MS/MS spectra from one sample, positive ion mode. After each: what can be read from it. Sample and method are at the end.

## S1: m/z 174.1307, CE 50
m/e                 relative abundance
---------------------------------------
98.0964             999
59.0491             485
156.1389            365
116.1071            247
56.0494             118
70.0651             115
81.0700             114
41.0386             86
Best ion formula, uncertain: C9H20NS+. Estimated probability 0.69. The spectrum may be mixed. Observed at 140 s.
Peak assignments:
- 98.0964 C6H12N+ loss of C3H8S
- 81.0700 C6H9+ loss of C3H11NS
- 70.0651 C4H8N+
- 56.0494 C3H6N+
- 41.0386 C3H5+

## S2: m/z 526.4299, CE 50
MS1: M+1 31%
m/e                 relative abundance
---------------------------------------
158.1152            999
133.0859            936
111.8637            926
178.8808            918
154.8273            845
Best ion formula, uncertain: C27H60NO8+. A better scan would help confirm this. Some main peaks are unassigned, so the spectrum may be mixed. Observed at 140 s.

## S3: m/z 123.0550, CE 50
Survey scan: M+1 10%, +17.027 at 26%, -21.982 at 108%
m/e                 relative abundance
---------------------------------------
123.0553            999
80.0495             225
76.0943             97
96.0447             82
C6H7N2O+; most likely C6H6N2O as [M+H]+. No structure assigned. Estimated probability 0.74. Observed at 141 s.
Chance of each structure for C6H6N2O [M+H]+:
- Nicotinamide, NC(=O)c1cccnc1 32%
- Isonicotinamide, NC(=O)c1ccncc1 15%
- something else 53%
Peak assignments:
- 123.0553 precursor
- 96.0447 C5H6NO+ loss of HCN
- 80.0495 C5H6N+ loss of HNCO

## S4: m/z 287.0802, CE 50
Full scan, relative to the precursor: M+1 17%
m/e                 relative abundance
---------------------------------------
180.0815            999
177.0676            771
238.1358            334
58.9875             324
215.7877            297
Best ion formula, uncertain: C9H21O6P2+. A better scan would help confirm this. Observed at 141 s.

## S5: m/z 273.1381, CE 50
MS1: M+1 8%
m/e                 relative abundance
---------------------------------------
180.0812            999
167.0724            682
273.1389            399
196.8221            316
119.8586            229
Composition C19H17N2+; not identified further. A better scan would help confirm this. Estimated probability 0.97. Observed at 141 s.
Chance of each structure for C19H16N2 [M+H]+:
- 9-(2-pyridin-2-ylethyl)carbazole, c1ccc(CCn2c3ccccc3c3ccccc32)nc1 7%
- 9-(2-pyridin-4-ylethyl)carbazole, c1ccc2c(c1)c1ccccc1n2CCc1ccncc1 5%
- something else 88%
Peak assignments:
- 273.1389 precursor
- 180.0812 C13H10N+ loss of C6H7N
- 167.0724 C12H9N+•

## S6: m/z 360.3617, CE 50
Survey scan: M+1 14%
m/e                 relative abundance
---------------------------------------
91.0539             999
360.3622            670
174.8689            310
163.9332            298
Best ion formula, uncertain: C25H46N+. Estimated probability 0.89. Observed at 141 s.
Peak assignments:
- 360.3622 precursor
- 91.0539 C7H7+

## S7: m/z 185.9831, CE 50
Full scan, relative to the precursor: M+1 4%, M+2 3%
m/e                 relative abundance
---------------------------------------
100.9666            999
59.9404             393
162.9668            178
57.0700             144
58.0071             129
Likely inorganic or metal-containing ion. Estimated probability 0.80. Observed at 142 s.

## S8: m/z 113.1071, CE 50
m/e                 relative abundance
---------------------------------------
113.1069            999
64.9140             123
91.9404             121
Composition C6H13N2+; not identified further. A better scan would help confirm this. Observed at 142 s.

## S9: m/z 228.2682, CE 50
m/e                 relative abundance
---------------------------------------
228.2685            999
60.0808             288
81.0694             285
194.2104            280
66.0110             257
Composition C15H34N+; not identified further. The spectrum may be mixed. Observed at 142 s.

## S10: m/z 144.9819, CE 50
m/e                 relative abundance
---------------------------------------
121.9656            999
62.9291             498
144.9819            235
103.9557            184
Likely inorganic or metal-containing ion. Estimated probability 0.80. Observed at 143 s.

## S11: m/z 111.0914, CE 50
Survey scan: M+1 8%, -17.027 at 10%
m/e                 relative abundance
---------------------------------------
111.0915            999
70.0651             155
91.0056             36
Composition C6H11N2+; not identified further. A better scan would help confirm this. Estimated probability 0.97. Observed at 144 s.
Peak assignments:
- 111.0915 precursor
- 70.0651 C4H8N+ loss of C2H3N

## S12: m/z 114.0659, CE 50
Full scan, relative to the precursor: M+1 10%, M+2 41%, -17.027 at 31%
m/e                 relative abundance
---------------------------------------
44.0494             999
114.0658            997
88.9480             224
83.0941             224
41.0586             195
Best ion formula, uncertain: C4H8N3O+. Estimated probability 0.89. Observed at 145 s.
Chance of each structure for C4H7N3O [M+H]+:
- Creatinine, CN1CC(=O)NC1=N 26%
- something else 74%
Peak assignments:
- 114.0658 precursor
- 44.0494 C2H6N+ loss of C2H2N2O

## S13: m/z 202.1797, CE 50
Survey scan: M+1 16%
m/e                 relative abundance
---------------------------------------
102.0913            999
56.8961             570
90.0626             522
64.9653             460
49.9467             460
Best ion formula, uncertain: C11H24NO2+. Some main peaks are unassigned, so the spectrum may be mixed. Observed at 145 s.

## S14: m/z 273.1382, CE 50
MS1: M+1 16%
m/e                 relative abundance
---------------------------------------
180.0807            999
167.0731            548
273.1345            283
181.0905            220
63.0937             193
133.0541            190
Best ion formula, uncertain: C19H17N2+. Estimated probability 0.56. Observed at 146 s.
Chance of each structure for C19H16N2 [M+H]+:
- N,N'-diphenylbenzenecarboximidamide, c1ccc(N=C(Nc2ccccc2)c2ccccc2)cc1 10%
- something else 90%
Peak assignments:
- 180.0807 C13H10N+ loss of C6H7N
- 167.0731 C12H9N+•

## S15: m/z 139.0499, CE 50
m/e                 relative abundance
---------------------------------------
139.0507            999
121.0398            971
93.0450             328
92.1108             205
C6H7N2O2+; most likely C6H6N2O2 as [M+H]+. No structure assigned. Estimated probability 0.78. Observed at 146 s.
Chance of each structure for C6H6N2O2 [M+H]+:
- Nicoxamat, O=C(NO)c1cccnc1 25%
- 2-aminonicotinic acid, Nc1ncccc1C(=O)O 14%
- Urocanic acid, O=C(O)C=Cc1cnc[nH]1 14%
- something else 47%
Peak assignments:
- 139.0507 precursor
- 121.0398 C6H5N2O+ loss of H2O
- 93.0450 C5H5N2+ loss of CH2O2

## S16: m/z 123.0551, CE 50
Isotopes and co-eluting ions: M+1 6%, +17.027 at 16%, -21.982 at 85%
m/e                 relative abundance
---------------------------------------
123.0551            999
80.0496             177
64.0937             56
Tentatively Nicotinamide, NC(=O)c1cccnc1 (C6H6N2O, [M+H]+). A better scan would help confirm this. Estimated probability 0.53. Observed at 146 s.
Chance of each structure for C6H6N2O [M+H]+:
- Nicotinamide, NC(=O)c1cccnc1 53%
- Isonicotinamide, NC(=O)c1ccncc1 9%
- something else 38%
Peak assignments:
- 123.0551 precursor
- 80.0496 C5H6N+ loss of HNCO

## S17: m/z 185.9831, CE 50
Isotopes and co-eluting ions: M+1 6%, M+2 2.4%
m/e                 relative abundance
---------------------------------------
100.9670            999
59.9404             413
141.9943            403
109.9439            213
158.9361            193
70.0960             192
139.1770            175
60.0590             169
Likely inorganic or metal-containing ion. A better scan would help confirm this. Estimated probability 0.78. Observed at 146 s.

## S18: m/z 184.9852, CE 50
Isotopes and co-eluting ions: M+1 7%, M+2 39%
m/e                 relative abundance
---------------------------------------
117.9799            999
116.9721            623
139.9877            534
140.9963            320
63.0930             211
Likely inorganic or metal-containing ion. Estimated probability 0.65. Observed at 146 s.

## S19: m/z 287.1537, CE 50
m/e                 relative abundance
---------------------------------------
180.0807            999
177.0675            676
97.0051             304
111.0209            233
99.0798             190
Best ion formula, uncertain: C20H19N2+. A better scan would help confirm this. Some main peaks are unassigned, so the spectrum may be mixed. The spectrum may be mixed. Observed at 147 s.

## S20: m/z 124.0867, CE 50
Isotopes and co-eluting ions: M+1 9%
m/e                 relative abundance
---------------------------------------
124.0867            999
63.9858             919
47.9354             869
Composition C6H10N3+; not identified further. A better scan would help confirm this. Observed at 147 s.

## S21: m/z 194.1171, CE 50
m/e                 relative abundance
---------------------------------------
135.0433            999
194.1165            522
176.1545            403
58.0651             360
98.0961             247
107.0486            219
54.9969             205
Mass differences fit C3H9N to 135.0433. Formula: undetermined. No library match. The spectrum may be mixed. Observed at 148 s.

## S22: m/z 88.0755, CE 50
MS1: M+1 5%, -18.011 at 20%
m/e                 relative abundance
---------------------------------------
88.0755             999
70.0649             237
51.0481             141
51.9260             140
C4H10NO+; most likely C4H9NO as [M+H]+. No structure assigned. Observed at 149 s.

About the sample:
Mass spectrometer: Thermo Orbitrap Exploris 240
Run details: run type: blank
Title: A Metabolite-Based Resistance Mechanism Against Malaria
